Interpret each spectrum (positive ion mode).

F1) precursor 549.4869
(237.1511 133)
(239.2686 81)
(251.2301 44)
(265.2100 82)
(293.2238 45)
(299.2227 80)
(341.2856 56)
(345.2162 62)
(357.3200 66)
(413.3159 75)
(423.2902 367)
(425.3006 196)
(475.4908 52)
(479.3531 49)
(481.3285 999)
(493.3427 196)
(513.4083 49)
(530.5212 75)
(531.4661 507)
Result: Ion formula probably C35H65O4+. A better scan would help confirm this. Some main peaks are unassigned, so the spectrum may be mixed. It comes off at 15.7 min.

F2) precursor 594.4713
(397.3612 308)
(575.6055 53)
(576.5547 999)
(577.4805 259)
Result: Ion formula probably C35H64NO6+. A better scan would help confirm this. Some main peaks are unassigned, so the spectrum may be mixed. It comes off at 15.7 min.

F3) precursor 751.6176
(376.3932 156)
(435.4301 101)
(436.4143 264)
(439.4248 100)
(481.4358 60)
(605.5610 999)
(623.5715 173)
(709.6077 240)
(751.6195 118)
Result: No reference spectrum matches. Ranked ion formulas (unconfirmed): C44H83N2O7+ (100% of fragment height). Precursor loses C2H2O to 709.6077, C6H10O4 to 605.5610. It comes off at 15.7 min.

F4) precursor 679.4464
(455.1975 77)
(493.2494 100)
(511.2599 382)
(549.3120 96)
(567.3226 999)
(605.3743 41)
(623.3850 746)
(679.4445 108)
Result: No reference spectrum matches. Ranked ion formulas (unconfirmed): C42H64O5P+ (98% of fragment height); C44H59N2O4+ (92% of fragment height). Precursor loses C4H8 to 623.3850. It comes off at 15.8 min.

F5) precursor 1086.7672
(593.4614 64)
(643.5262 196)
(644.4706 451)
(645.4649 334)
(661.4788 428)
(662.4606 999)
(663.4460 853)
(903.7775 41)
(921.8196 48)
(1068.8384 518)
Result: Ion formula probably C70H104NO8+. Another ion of the same compound would help confirm this. Estimated probability 0.61. It comes off at 15.9 min.
Peaks:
  663.4460 C41H61NO6+•
  662.4606 C38H64NO8+
  661.4788 C43H65O5+
  645.4649 C46H61O2+
  643.5262 C41H71O5+

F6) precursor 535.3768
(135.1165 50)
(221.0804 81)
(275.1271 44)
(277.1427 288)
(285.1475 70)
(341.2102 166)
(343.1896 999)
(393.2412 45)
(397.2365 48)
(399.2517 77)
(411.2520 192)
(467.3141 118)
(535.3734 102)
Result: Ion formula probably C35H51O4+. Likely class: Prenol lipids. Estimated probability 0.76. It comes off at 15.9 min.
Peaks:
  535.3734 C35H51O4+ (precursor)
  467.3141 C30H43O4+ (C5H8 lost)
  411.2520 C26H35O4+ (C9H16 lost)
  399.2517 C25H35O4+ (C10H16 lost)
  397.2365 C25H33O4+ (C10H18 lost)
  393.2412 C26H33O3+ (C9H18O lost)
  343.1896 C21H27O4+ (C14H24 lost)
  341.2102 C22H29O3+ (C13H22O lost)
  285.1475 C18H21O3+
  277.1427 C16H21O4+
  275.1271 C16H19O4+
  221.0804 C12H13O4+
  135.1165 C10H15+

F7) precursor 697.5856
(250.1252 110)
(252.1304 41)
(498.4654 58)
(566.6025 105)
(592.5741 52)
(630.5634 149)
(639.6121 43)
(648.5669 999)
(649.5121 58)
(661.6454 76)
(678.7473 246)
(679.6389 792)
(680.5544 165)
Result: Likely inorganic or metal-containing ion. A better scan would help confirm this. Estimated probability 0.75. It comes off at 16.0 min.

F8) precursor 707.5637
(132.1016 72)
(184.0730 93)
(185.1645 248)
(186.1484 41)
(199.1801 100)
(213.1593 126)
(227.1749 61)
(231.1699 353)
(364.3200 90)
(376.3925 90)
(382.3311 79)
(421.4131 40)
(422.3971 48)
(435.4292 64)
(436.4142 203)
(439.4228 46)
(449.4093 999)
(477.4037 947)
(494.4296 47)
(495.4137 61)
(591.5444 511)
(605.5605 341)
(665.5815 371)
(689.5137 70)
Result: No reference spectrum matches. Ranked ion formulas (unconfirmed): C38H80N2O7P+ (90% of fragment height). By mass alone: 132.1016 C6H14NO2+. It comes off at 16.1 min.

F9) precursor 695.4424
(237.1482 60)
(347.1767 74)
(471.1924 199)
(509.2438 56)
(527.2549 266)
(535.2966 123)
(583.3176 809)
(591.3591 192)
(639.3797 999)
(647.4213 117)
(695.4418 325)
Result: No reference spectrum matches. Ranked ion formulas (unconfirmed): C42H64O6P+ (95% of fragment height). Precursor loses C4H8 to 639.3797. It comes off at 16.1 min.

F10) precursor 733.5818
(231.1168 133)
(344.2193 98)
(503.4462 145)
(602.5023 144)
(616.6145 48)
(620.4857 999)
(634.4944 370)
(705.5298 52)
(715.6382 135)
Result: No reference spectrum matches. Ranked ion formulas (unconfirmed): C40H82N2O7P+ (68% of fragment height). It comes off at 16.1 min.

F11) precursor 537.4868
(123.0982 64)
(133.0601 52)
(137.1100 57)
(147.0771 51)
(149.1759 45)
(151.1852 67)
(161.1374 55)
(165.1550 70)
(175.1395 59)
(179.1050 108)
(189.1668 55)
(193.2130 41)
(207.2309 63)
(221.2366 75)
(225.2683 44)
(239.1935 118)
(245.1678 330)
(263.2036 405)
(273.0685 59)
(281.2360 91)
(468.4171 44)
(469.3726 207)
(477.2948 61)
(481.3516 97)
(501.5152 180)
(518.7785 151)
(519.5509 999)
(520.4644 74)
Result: The ion is C34H65O4+. A better scan would help confirm this. Some main peaks are unassigned, so the spectrum may be mixed. It comes off at 16.2 min.

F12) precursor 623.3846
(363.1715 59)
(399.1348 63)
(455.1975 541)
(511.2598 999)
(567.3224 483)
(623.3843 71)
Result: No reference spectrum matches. Ranked ion formulas (unconfirmed): C38H56O5P+ (100% of fragment height); C45H51O2+ (94% of fragment height). Precursor loses C4H8 to 567.3224. It comes off at 16.2 min.

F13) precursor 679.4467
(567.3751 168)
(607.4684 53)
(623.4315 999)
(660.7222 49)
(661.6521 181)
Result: Ion formula probably C42H64O5P+. A better scan would help confirm this. Some main peaks are unassigned, so the spectrum may be mixed. It comes off at 16.3 min.

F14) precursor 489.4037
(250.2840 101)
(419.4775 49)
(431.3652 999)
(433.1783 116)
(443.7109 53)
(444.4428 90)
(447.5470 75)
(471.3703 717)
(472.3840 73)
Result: Ion formula probably C30H53N2O3+. A better scan would help confirm this. It comes off at 16.3 min.

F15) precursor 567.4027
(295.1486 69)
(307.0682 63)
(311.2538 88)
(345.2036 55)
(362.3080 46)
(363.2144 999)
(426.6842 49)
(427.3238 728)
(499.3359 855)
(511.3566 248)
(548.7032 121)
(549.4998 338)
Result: Ion formula probably C36H55O5+. It comes off at 16.4 min.

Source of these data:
Source given for the study: soil microbial community
Mass spectrometer: LTQ Orbitrap Velos Pro
Sample: method: LC-MS/MS positive mode, reversed-phase lipidomics; material: arid grassland soil; treatment: dry soil, no rewetting; time: 0 min after wet-up
Title: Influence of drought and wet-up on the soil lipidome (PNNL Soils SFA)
Tags: soil lipidomics, drought, wet-up
Accession: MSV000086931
